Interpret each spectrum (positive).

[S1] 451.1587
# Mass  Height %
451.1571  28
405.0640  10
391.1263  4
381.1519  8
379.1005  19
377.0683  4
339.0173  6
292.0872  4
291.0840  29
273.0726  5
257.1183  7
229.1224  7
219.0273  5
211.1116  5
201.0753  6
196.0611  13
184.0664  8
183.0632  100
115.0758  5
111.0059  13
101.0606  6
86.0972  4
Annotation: Small ions: 101.0606 C5H9O2+. Candidate ion formulas, none certain: C21H22F3N4O4+ (score 0.11, explains 81%). Retention time: 5.3 min.

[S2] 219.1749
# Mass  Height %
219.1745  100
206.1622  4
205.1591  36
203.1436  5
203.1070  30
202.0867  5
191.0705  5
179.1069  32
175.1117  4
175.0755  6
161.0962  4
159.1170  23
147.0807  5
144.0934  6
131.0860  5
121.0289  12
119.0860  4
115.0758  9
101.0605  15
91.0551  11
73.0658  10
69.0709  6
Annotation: Main product ions: 205.1591 C14H21O+, 159.1170 C12H15+. Tentative composition C15H23O+. Retention time: 5.3 min.

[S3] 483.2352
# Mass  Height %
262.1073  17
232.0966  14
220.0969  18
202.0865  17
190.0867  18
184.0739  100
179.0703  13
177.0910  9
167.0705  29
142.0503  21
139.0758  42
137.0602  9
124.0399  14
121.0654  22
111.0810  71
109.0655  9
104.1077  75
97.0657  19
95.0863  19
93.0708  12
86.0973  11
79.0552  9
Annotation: Small ions: 121.0654 C8H9O+, 111.0810 C7H11O+, 104.1077 C5H14NO+. Possible markers: 104.1077 (choline). Retention time: 5.3 min.

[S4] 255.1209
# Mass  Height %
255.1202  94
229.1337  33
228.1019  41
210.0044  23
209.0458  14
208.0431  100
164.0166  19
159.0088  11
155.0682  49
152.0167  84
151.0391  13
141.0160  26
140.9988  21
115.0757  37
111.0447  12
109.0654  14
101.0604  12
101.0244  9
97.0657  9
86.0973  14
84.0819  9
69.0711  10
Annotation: Small ions: 115.0757 C6H11O2+, 101.0604 C5H9O2+, 86.0973 C5H12N+. Retention time: 5.3 min.

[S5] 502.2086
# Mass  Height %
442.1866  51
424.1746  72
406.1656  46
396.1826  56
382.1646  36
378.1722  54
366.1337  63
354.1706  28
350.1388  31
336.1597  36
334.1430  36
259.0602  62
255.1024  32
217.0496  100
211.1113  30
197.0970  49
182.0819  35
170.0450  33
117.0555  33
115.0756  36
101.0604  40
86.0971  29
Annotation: Small ions: 117.0555 C5H9O3+, 101.0604 C5H9O2+, 86.0971 C5H12N+. Possible markers: 86.0971 (leucine or isoleucine immonium). Candidate ion formulas, none certain: C26H32NO9+ (score 0.27, explains 96%). Retention time: 5.3 min.

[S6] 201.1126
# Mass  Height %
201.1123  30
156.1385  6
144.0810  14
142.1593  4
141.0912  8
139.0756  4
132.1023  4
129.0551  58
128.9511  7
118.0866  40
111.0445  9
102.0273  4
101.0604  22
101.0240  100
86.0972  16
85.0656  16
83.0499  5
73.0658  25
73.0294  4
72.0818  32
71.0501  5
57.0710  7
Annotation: Small ions: 129.0551 C6H9O3+, 101.0240 C4H5O3+, 72.0818 C4H10N+. Retention time: 5.4 min.

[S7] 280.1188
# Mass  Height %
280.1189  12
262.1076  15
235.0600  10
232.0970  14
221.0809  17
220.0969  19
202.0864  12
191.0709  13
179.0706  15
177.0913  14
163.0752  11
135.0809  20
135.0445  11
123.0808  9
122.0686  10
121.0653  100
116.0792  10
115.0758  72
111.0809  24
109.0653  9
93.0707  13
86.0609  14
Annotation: Candidate ion formulas, none certain: C14H18NO5+ (score 0.85, explains 93%). The first would be C14H17NO5 as [M+H]+. Assuming C14H18NO5+: main product ions: 221.0809 C12H13O4+, 220.0969 C12H14NO3+, 135.0809 C9H11O+, 121.0653 C8H9O+, 115.0758 C6H11O2+, 111.0809 C7H11O+. Retention time: 5.4 min.

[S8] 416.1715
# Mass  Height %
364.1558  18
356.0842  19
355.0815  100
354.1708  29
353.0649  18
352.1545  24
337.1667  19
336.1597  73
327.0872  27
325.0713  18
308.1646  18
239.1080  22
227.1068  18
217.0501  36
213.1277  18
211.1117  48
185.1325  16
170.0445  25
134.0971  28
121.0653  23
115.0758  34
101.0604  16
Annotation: Small ions: 134.0971 C9H12N+, 121.0653 C8H9O+, 115.0758 C6H11O2+. Candidate ion formulas, none certain: C22H26NO7+ (score 0.14, explains 74%). Retention time: 5.4 min.

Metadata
Sample origin: Fusarium fujikuroi
Mass spectrometer: Q Exactive
Run details: material: culture extract; treatment: conditioned medium of R. solanacearum ΔrmyA mutant (no ralsolamycin); medium: low-nitrogen ICI medium (6 mM NH4NO3)
Data set: Fusarium
Repository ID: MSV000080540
